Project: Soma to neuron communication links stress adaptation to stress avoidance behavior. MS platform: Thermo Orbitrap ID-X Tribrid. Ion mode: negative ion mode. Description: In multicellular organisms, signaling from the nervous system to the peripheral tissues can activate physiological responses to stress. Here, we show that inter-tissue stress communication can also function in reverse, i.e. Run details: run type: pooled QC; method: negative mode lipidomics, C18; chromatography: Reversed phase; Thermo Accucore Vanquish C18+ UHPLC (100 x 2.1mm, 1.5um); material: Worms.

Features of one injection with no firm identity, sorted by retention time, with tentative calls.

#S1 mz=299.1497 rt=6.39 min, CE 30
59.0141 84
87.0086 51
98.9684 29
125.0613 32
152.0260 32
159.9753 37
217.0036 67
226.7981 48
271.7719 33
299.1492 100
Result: Best ion formula, uncertain: C15H23O6-. A better scan would help confirm this. The spectrum may be mixed.

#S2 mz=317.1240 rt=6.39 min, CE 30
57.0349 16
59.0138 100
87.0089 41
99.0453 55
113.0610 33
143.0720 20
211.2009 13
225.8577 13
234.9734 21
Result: Best ion formula, uncertain: C14H21O8-. (p = 0.57) The spectrum may be mixed.
Fragment ions: 143.0720: C7H11O3- | 113.0610: C6H9O2- | 99.0453: C5H7O2- | 87.0089: C3H3O3- | 59.0138: C2H3O2- | 57.0349: C3H5O-

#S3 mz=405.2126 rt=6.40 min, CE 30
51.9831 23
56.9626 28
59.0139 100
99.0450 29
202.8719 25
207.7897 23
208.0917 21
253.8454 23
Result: Best ion formula, uncertain: C19H33O9-. Some main peaks are unassigned, so the spectrum may be mixed. The spectrum may be mixed.

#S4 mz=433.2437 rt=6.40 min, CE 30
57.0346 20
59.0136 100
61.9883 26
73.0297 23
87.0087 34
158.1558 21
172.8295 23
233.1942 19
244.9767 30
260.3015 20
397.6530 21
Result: Best ion formula, uncertain: C21H37O9-. (p = 0.67) The spectrum may be mixed.
Fragment ions: 87.0087: C3H3O3- | 73.0297: C3H5O2- | 59.0136: C2H3O2- | 57.0346: C3H5O-

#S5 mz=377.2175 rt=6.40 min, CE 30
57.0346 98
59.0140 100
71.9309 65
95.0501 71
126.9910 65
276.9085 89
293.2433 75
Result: Best ion formula, uncertain: C18H33O8-. Some main peaks are unassigned, so the spectrum may be mixed. The spectrum may be mixed.

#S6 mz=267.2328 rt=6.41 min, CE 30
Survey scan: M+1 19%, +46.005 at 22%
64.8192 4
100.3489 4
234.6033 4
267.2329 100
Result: Composition C17H31O2-; not identified further. A better scan would help confirm this.

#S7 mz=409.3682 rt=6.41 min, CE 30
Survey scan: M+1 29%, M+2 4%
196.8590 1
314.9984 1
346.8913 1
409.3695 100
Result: Best ion formula, uncertain: C26H49O3-. A better scan would help confirm this.

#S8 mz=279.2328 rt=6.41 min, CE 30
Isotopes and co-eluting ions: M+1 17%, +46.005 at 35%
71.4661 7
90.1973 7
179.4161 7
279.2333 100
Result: Best ion formula, uncertain: C18H31O2-. Another ion of the same compound would help confirm this.

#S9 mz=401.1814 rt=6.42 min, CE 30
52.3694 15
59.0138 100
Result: Composition C19H29O9-; not identified further. A better scan would help confirm this. (p = 0.93) The spectrum may be mixed.
Fragment ions: 59.0138: C2H3O2-

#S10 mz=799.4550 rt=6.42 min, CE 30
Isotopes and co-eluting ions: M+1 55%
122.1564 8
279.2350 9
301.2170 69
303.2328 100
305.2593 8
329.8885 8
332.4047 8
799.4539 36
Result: A weak lead: PA 40:10, C43H65O8P, [M+CH3COO]-. (p = 0.69).
Fragment ions: 799.4539: C45H68O10P- precursor | 303.2328: C20H31O2- | 301.2170: C20H29O2-

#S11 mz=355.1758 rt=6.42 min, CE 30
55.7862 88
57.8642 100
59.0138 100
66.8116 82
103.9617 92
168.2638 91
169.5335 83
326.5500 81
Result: Best ion formula, uncertain: C18H27O7-. A better scan would help confirm this. Some main peaks are unassigned, so the spectrum may be mixed. The spectrum may be mixed.

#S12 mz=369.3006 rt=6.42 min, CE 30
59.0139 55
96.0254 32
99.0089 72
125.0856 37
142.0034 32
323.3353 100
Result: Best ion formula, uncertain: C22H41O4-. A better scan would help confirm this. The spectrum may be mixed.

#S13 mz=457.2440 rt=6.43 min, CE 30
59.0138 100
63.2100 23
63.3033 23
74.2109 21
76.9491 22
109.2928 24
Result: Best ion formula, uncertain: C23H37O9-. A better scan would help confirm this. Some main peaks are unassigned, so the spectrum may be mixed. The spectrum may be mixed.

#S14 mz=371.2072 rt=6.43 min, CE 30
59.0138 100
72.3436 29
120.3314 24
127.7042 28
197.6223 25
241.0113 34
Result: Composition C19H31O7-; not identified further. A better scan would help confirm this. Some main peaks are unassigned, so the spectrum may be mixed. The spectrum may be mixed.

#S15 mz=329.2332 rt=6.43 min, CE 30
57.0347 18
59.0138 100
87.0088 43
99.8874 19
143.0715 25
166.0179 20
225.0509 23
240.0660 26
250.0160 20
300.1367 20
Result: Best ion formula, uncertain: C18H33O5-. A better scan would help confirm this. (p = 0.83) The spectrum may be mixed.
Fragment ions: 143.0715: C7H11O3- | 87.0088: C3H3O3- | 59.0138: C2H3O2- | 57.0347: C3H5O-

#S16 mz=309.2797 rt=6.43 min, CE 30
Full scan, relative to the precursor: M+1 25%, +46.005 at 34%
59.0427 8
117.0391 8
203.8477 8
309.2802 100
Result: Best ion formula, uncertain: C20H37O2-. A better scan would help confirm this.

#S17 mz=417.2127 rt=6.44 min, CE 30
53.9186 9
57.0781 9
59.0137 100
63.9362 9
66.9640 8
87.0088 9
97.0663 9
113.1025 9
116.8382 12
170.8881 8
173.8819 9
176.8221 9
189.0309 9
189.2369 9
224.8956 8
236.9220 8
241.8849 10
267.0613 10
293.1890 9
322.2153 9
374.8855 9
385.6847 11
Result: Composition C20H33O9-; not identified further. A better scan would help confirm this. (p = 0.95) The spectrum may be mixed.
Fragment ions: 97.0663: C6H9O- | 87.0088: C3H3O3- | 59.0137: C2H3O2-

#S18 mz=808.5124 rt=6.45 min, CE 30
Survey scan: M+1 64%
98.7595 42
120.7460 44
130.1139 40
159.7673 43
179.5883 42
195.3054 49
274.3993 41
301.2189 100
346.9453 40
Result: Best ion formula, uncertain: C44H75NO10P-. A better scan would help confirm this. Some main peaks are unassigned, so the spectrum may be mixed.

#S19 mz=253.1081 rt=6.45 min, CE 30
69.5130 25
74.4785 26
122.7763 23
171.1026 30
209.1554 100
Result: Best ion formula, uncertain: C13H17O5-. Another ion of the same compound would help confirm this. The spectrum may be mixed.

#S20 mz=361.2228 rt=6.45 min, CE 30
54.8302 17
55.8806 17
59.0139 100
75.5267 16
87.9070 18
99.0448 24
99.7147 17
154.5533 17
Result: Composition C18H33O7-; not identified further. (p = 0.97) The spectrum may be mixed.
Fragment ions: 99.0448: C5H7O2- | 59.0139: C2H3O2-

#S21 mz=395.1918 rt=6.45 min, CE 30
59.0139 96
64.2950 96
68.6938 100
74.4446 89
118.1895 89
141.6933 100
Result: Best ion formula, uncertain: C17H31O10-. Another ion of the same compound would help confirm this. Some main peaks are unassigned, so the spectrum may be mixed. The spectrum may be mixed.

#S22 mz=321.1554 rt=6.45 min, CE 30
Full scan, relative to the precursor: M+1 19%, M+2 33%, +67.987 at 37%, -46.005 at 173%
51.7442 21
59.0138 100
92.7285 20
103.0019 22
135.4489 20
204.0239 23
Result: Composition C14H25O8-; not identified further. A better scan would help confirm this. Some main peaks are unassigned, so the spectrum may be mixed.
